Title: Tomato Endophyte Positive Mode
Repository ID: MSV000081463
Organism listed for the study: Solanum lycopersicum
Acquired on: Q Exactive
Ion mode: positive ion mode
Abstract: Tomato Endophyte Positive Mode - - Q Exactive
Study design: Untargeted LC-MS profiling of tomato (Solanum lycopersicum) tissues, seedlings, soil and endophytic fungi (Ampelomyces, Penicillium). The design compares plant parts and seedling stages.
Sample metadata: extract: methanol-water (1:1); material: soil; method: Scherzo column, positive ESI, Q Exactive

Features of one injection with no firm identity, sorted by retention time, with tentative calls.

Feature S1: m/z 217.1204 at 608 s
217.1208 ... 100% [precursor]
105.0702 ... 16% [C8H9+]
119.0858 ... 14% [C9H11+ loss of C3H7NaO2]
91.0545 ... 12% [C7H7+]
131.0856 ... 9% [C10H11+ loss of C2H7NaO2]
79.0545 ... 7% [C6H7+]
157.1017 ... 7% [C12H13+ loss of H5NaO2]
117.0703 ... 7% [C9H9+]
129.0698 ... 7% [C10H9+ loss of C2H9NaO2]
143.0860 ... 6% [C11H11+ loss of CH7NaO2]
133.1016 ... 6% [C10H13+ loss of C2H5NaO2]
93.0699 ... 6% [C7H9+]
107.0860 ... 6% [C8H11+]
81.0702 ... 6% [C6H9+]
199.1486 ... 6%
171.1174 ... 5%
161.0965 ... 4% [C11H13O+ loss of CH5NaO]
125.0000 ... 4%
95.0856 ... 4% [C7H11+]
147.1171 ... 3% [C11H15+ loss of CH3NaO2]
145.1015 ... 3% [C11H13+ loss of CH5NaO2]
105.0338 ... 2% [C7H5O+]
Result: Ion formula probably C12H18NaO2+. This ion alone may not settle the call. Estimated probability 0.76.

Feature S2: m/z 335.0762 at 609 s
335.0766 ... 100% [precursor]
303.0498 ... 77% [C15H11O7+ loss of CH4O]
271.0239 ... 59%
215.0343 ... 53% [C12H7O4+]
150.0553 ... 41%
187.0393 ... 31% [C11H7O3+]
275.0551 ... 19% [C14H11O6+ loss of C2H4O2]
218.1180 ... 19%
246.1129 ... 15%
317.1130 ... 14%
166.0503 ... 12%
97.0650 ... 9% [C6H9O+]
228.1025 ... 9%
243.0290 ... 9% [C13H7O5+ loss of C3H8O3]
121.0650 ... 6% [C8H9O+]
81.0701 ... 6% [C6H9+]
246.0504 ... 6%
289.1172 ... 5%
202.1231 ... 5%
287.1017 ... 5%
260.0320 ... 4%
289.1794 ... 4%
Result: Ion C16H15O8+, likely [M+H]+ of C16H14O8; structure open. Estimated probability 0.81.

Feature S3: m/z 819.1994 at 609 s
331.0816 ... 100% [C17H15O7+]
181.0498 ... 20% [C9H9O4+]
97.0286 ... 18% [C5H5O2+]
315.0497 ... 17% [C16H11O7+]
507.1140 ... 8% [C23H23O13+]
270.0523 ... 5%
211.0605 ... 4% [C10H11O5+]
316.0580 ... 4%
Result: Ion C37H39O21+, likely [M+H]+ of C37H38O21; structure open. Estimated probability 0.74.

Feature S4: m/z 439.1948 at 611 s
439.1945 ... 100% [precursor]
421.1837 ... 15% [C20H30NaO8+ loss of H2O]
81.0701 ... 2% [C6H9+]
107.0857 ... 1% [C8H11+]
91.0543 ... 1% [C7H7+]
95.0855 ... 1% [C7H11+]
379.1732 ... 1% [C18H28NaO7+ loss of C2H4O2]
263.1620 ... 1% [C14H24NaO3+]
109.1014 ... 1% [C8H13+]
105.0702 ... 1% [C8H9+]
79.0545 ... 1% [C6H7+]
93.0700 ... 1% [C7H9+]
119.0859 ... 1% [C9H11+]
133.1011 ... 1% [C10H13+]
131.0857 ... 1% [C10H11+]
251.1639 ... 1% [C15H23O3+]
81.0338 ... 1% [C5H5O+]
135.1169 ... 1% [C10H15+]
121.1015 ... 1% [C9H13+]
147.1169 ... 1% [C11H15+]
97.1013 ... 1% [C7H13+]
95.0493 ... 1% [C6H7O+]
Result: Ion C20H32NaO9+, likely [M+Na]+ of C20H32O9; structure open. Estimated probability 0.79.

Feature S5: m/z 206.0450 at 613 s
178.0501 ... 100% [C9H8NO3+ loss of CO]
206.0450 ... 63% [precursor]
132.0445 ... 12% [C8H6NO+ loss of C2H2O3]
Result: [M+H]+ of C10H7NO4; best candidate, uncertain: xanthurenic acid, O=C(O)c1cc(O)c2cccc(O)c2n1. Likely class: Quinolines and derivatives. Estimated probability 0.65.
Candidates for C10H7NO4 [M+H]+, with the chance of each: xanthurenic acid, O=C(O)c1cc(O)c2cccc(O)c2n1 (0.65); 6-hydroxykynurenic acid, O=C(O)c1cc(=O)c2cc(O)ccc2[nH]1 (0.04); (8-hydroxy-4-oxo-1H-quinolin-2-yl) formate, O=COc1cc(=O)c2cccc(O)c2[nH]1 (0.03); other (0.28)

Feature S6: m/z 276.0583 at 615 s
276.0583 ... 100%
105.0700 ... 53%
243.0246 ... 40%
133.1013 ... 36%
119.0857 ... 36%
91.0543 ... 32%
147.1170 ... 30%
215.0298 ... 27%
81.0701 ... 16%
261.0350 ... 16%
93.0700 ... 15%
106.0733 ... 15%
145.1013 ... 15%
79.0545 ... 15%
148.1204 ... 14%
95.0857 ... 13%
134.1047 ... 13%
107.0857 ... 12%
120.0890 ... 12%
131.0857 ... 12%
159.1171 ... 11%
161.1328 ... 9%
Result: Ion formula probably C14H11O6+. The selected precursor is its M+1 isotope peak.

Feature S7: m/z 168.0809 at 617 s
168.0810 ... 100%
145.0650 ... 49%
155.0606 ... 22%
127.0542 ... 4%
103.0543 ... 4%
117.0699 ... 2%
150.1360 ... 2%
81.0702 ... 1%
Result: Ion formula probably C12H10N+. This ion alone may not settle the call.

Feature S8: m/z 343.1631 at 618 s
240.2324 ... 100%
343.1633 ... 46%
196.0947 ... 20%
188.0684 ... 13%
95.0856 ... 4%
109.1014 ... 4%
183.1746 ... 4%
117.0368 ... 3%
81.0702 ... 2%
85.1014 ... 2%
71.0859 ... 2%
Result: Ion C17H24N2NaO4+, likely [M+Na]+ of C17H24N2O4; structure open. Some main peaks are unassigned, so the spectrum may be mixed.

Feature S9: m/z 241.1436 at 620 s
97.0649 ... 100% [C6H9O+]
195.1382 ... 57% [C12H19O2+ loss of CH2O2]
97.1013 ... 43% [C7H13+]
71.0495 ... 42% [C4H7O+]
81.0701 ... 40% [C6H9+]
93.0700 ... 28% [C7H9+]
107.0856 ... 27% [C8H11+]
83.0858 ... 26% [C6H11+]
125.0962 ... 24% [C8H13O+]
109.1014 ... 23% [C8H13+]
95.0857 ... 21% [C7H11+]
79.0544 ... 18% [C6H7+]
159.1169 ... 16% [C12H15+ loss of CH6O4]
91.0542 ... 15% [C7H7+]
177.1277 ... 15% [C12H17O+ loss of CH2O2 + H2O]
149.1330 ... 14% [C11H17+ loss of C2H4O4]
135.1168 ... 14% [C10H15+]
87.0443 ... 13% [C4H7O2+]
81.0337 ... 11% [C5H5O+]
133.1014 ... 11% [C10H13+]
131.0856 ... 10% [C10H11+]
105.0701 ... 10% [C8H9+]
Result: Tentatively the lipid FA 13:3;O2 (C13H20O4, [M+H]+). Estimated probability 0.50.

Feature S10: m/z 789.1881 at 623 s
331.0814 ... 100% [C17H15O7+]
97.0285 ... 19% [C5H5O2+]
315.0495 ... 16% [C16H11O7+]
151.0392 ... 13% [C8H7O3+]
507.1139 ... 8% [C23H23O13+]
270.0523 ... 5%
316.0574 ... 4%
265.0703 ... 2%
Result: Ion C36H37O20+, likely [M+H]+ of C36H36O20; structure open. Estimated probability 0.76.

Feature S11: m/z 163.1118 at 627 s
163.1119 ... 100% [precursor]
135.0441 ... 77%
107.0856 ... 71% [C8H11+ loss of C3H4O]
145.1014 ... 55% [C11H13+ loss of H2O]
135.1169 ... 41% [C10H15+ loss of CO]
145.0285 ... 39%
117.0336 ... 34%
93.0700 ... 33% [C7H9+ loss of C4H6O]
89.0387 ... 32% [C7H5+ loss of C4H10O]
121.1012 ... 26% [C9H13+ loss of C2H2O]
79.0545 ... 22% [C6H7+ loss of C5H8O]
135.0805 ... 21% [C9H11O+ loss of C2H4]
105.0700 ... 18% [C8H9+ loss of C3H6O]
107.0493 ... 18% [C7H7O+ loss of C4H8]
91.0543 ... 16% [C7H7+ loss of C4H8O]
131.0493 ... 16%
119.0856 ... 14% [C9H11+ loss of C2H4O]
103.0543 ... 12% [C8H7+ loss of C3H8O]
95.0492 ... 12% [C6H7O+ loss of C5H8]
117.0699 ... 11% [C9H9+ loss of C2H6O]
121.0650 ... 10% [C8H9O+ loss of C3H6]
81.0701 ... 10% [C6H9+ loss of C5H6O]
Result: The ion is C11H15O+. Estimated probability 1.00.

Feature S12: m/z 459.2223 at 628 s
135.1170 ... 100% [C10H15+]
109.1013 ... 81% [C8H13+]
193.1589 ... 56% [C13H21O+]
175.1484 ... 46% [C13H19+]
211.1696 ... 41% [C13H23O2+]
119.0857 ... 37% [C9H11+]
133.1013 ... 23% [C10H13+]
95.0856 ... 22% [C7H11+]
107.0857 ... 16% [C8H11+]
81.0701 ... 14% [C6H9+]
137.0963 ... 12% [C9H13O+]
123.0806 ... 10% [C8H11O+]
121.1014 ... 10% [C9H13+]
151.1484 ... 9% [C11H19+]
151.1121 ... 9% [C10H15O+]
93.0700 ... 8% [C7H9+]
123.1170 ... 7% [C9H15+]
149.1327 ... 7% [C11H17+]
105.0701 ... 6% [C8H9+]
109.0651 ... 5% [C7H9O+]
97.0286 ... 5% [C5H5O2+]
136.0622 ... 5%
Result: Tentatively CC1=CC(=O)CC(C)(C)C1CCC(C)OC1OC(COC(=O)CC(=O)O)C(O)C(O)C1O or a related isomer (C22H34O10, [M+H]+). Estimated probability 0.52.
Candidates for C22H34O10 [M+H]+, with the chance of each: CC1=CC(=O)CC(C)(C)C1CCC(C)OC1OC(COC(=O)CC(=O)O)C(O)C(O)C1O (0.40); other (0.60)

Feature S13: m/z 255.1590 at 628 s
135.1169 ... 100% [C10H15+]
93.0700 ... 81% [C7H9+]
143.0857 ... 66% [C11H11+]
79.0545 ... 59% [C6H7+]
107.0856 ... 58% [C8H11+]
81.0701 ... 34% [C6H9+]
237.1642 ... 34%
145.1014 ... 33% [C11H13+]
195.1171 ... 30%
255.1569 ... 28% [precursor]
169.1014 ... 27% [C13H13+ loss of CH10O4]
91.0543 ... 26% [C7H7+]
163.1120 ... 26% [C11H15O+ loss of C3H8O3]
83.0494 ... 23% [C5H7O+]
181.1225 ... 22% [C11H17O2+ loss of C3H6O2]
97.0649 ... 21% [C6H9O+]
121.1013 ... 17% [C9H13+]
95.0857 ... 17% [C7H11+]
97.1013 ... 16% [C7H13+]
227.1280 ... 15% [C12H19O4+ loss of C2H4]
171.1169 ... 15% [C13H15+ loss of CH8O4]
157.1016 ... 14% [C12H13+ loss of C2H10O4]
Result: Ion C14H23O4+, likely [M+H]+ of C14H22O4; structure open. Estimated probability 0.74.

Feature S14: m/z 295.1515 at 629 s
295.1512 ... 100% [precursor]
248.9919 ... 21%
205.0023 ... 14%
147.0442 ... 14% [C9H7O2+]
186.9916 ... 13%
230.9812 ... 12%
277.1411 ... 9% [C14H22NaO4+ loss of H2O]
81.0701 ... 7% [C6H9+]
95.0857 ... 6% [C7H11+]
158.9968 ... 6%
107.0856 ... 6% [C8H11+]
93.0699 ... 6% [C7H9+]
91.0543 ... 6% [C7H7+]
119.0856 ... 5% [C9H11+]
105.0700 ... 4% [C8H9+]
109.1013 ... 4% [C8H13+]
79.0545 ... 4% [C6H7+]
277.2138 ... 4%
153.0550 ... 4% [C8H9O3+]
121.1012 ... 4% [C9H13+]
133.1009 ... 4% [C10H13+]
123.0806 ... 3% [C8H11O+]
Result: The ion is C14H24NaO5+. This ion alone may not settle the call. Estimated probability 0.96.

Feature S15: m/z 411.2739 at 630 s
189.1124 ... 100% [C9H17O4+]
125.0962 ... 96% [C8H13O+]
97.1013 ... 85% [C7H13+]
81.0701 ... 64% [C6H9+]
123.0806 ... 46% [C8H11O+]
291.1953 ... 43% [C18H27O3+]
79.0545 ... 39% [C6H7+]
107.0856 ... 37% [C8H11+]
83.0857 ... 32% [C6H11+]
93.0700 ... 30% [C7H9+]
95.0857 ... 24% [C7H11+]
227.1282 ... 22% [C12H19O4+]
273.1851 ... 19%
109.1013 ... 19% [C8H13+]
411.2766 ... 18% [precursor]
171.1021 ... 18% [C9H15O3+]
165.0914 ... 17% [C10H13O2+]
153.0911 ... 16% [C9H13O2+]
151.1119 ... 16% [C10H15O+]
83.0493 ... 16% [C5H7O+]
135.0806 ... 15% [C9H11O+]
119.0858 ... 15% [C9H11+]
Result: Ion formula probably C23H39O6+. Estimated probability 0.63.

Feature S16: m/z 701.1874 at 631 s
137.0599 ... 100% [C8H9O2+]
453.1185 ... 79% [C24H21O9+]
175.0756 ... 60% [C11H11O2+]
315.0853 ... 50% [C17H15O6+]
160.0521 ... 37% [C10H8O2+•]
701.1887 ... 34% [precursor]
329.0656 ... 25% [C17H13O7+]
270.0884 ... 21% [C16H14O4+•]
115.0543 ... 21% [C9H7+]
153.0184 ... 20% [C7H5O4+]
314.0778 ... 20% [C17H14O6+•]
201.0539 ... 18%
187.0755 ... 13% [C12H11O2+]
241.0496 ... 13% [C14H9O4+]
255.0652 ... 13% [C15H11O4+]
407.0763 ... 11% [C22H15O8+]
143.0494 ... 9% [C10H7O+]
547.1249 ... 9% [C29H23O11+]
161.0601 ... 9% [C10H9O2+]
117.0699 ... 8% [C9H9+]
159.0443 ... 8% [C10H7O2+]
219.0654 ... 8% [C12H11O4+]
Result: Ion C37H33O14+, likely [M+H]+ of C37H32O14; structure open. Estimated probability 0.81.

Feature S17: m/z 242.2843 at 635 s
242.2845 ... 100% [precursor]
71.0859 ... 25% [C5H11+]
85.1014 ... 17% [C6H13+]
Result: The ion is C16H36N+. Estimated probability 1.00.

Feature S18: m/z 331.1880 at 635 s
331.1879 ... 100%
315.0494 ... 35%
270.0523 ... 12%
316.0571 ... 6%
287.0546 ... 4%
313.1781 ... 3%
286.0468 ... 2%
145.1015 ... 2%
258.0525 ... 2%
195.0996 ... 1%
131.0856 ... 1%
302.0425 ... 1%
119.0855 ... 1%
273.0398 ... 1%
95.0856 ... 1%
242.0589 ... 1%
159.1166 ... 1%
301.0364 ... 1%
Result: The ion is C18H28NaO4+. This scan alone may not settle the call.

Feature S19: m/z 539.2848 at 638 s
185.0811 ... 100% [C9H13O4+]
167.0705 ... 90% [C9H11O3+]
135.1170 ... 65% [C10H15+]
149.0600 ... 59% [C9H9O2+]
109.1013 ... 51% [C8H13+]
123.0806 ... 40% [C8H11O+]
193.1589 ... 40% [C13H21O+]
95.0493 ... 34% [C6H7O+]
539.2858 ... 33% [precursor]
175.1484 ... 30% [C13H19+]
211.1698 ... 27% [C13H23O2+]
121.0649 ... 24% [C8H9O+]
119.0857 ... 23% [C9H11+]
81.0701 ... 22% [C6H9+]
95.0856 ... 19% [C7H11+]
121.0286 ... 18% [C7H5O2+]
105.0700 ... 18% [C8H9+]
93.0700 ... 14% [C7H9+]
133.1014 ... 14% [C10H13+]
107.0857 ... 13% [C8H11+]
137.0961 ... 10% [C9H13O+]
107.0492 ... 9% [C7H7O+]
Result: Ion formula probably C28H43O10+. This ion alone may not settle the call. Estimated probability 0.80.

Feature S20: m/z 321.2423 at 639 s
275.2005 ... 100% [C18H27O2+ loss of C2H6O]
321.2422 ... 70% [precursor]
93.0700 ... 34% [C7H9+]
119.0857 ... 32% [C9H11+]
81.0701 ... 29% [C6H9+]
107.0856 ... 27% [C8H11+]
95.0856 ... 26% [C7H11+]
105.0700 ... 25% [C8H9+]
133.1013 ... 25% [C10H13+]
257.1902 ... 25% [C18H25O+ loss of C2H8O2]
239.1797 ... 24% [C18H23+ loss of C2H10O3]
121.1013 ... 23% [C9H13+]
79.0545 ... 22% [C6H7+]
91.0543 ... 21% [C7H7+]
109.1013 ... 19% [C8H13+]
147.1170 ... 19% [C11H15+]
131.0856 ... 16% [C10H11+]
163.1119 ... 16% [C11H15O+]
145.1013 ... 16% [C11H13+]
137.0963 ... 15% [C9H13O+]
229.1953 ... 15% [C17H25+ loss of C3H8O3]
151.1119 ... 15% [C10H15O+]
Result: Tentatively the lipid FA 18:4;O ethyl ester (C20H32O3, [M+H]+). Estimated probability 0.68.

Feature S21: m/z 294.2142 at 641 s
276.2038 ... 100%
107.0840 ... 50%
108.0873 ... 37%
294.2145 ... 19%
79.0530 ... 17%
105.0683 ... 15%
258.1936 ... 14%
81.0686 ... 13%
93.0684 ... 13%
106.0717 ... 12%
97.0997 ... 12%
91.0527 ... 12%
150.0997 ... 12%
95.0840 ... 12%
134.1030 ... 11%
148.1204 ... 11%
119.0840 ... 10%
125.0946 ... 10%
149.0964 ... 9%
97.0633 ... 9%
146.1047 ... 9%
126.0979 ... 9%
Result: The ion is C18H29O3+. The selected precursor is its M+1 isotope peak.

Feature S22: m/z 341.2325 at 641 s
123.0805 ... 100% [C8H11O+]
189.1123 ... 75% [C9H17O4+]
97.1013 ... 74% [C7H13+]
125.0962 ... 69% [C8H13O+]
291.1953 ... 53% [C18H27O3+ loss of CH6O2]
83.0857 ... 27% [C6H11+]
107.0856 ... 25% [C8H11+]
81.0701 ... 24% [C6H9+]
295.1736 ... 23%
79.0545 ... 18% [C6H7+]
93.0700 ... 15% [C7H9+]
309.2065 ... 14% [C18H29O4+ loss of CH4O]
273.1851 ... 14% [C18H25O2+ loss of CH8O3]
137.0961 ... 11% [C9H13O+]
121.1013 ... 11% [C9H13+]
171.1018 ... 10% [C9H15O3+]
105.0698 ... 10% [C8H9+]
95.0855 ... 9% [C7H11+]
277.1658 ... 9%
139.1120 ... 9% [C9H15O+]
119.0855 ... 8% [C9H11+]
153.0910 ... 8% [C9H13O2+]
Result: Tentatively the lipid FA 18:3;O3 methyl ester (C19H32O5, [M+H]+). Estimated probability 0.56.
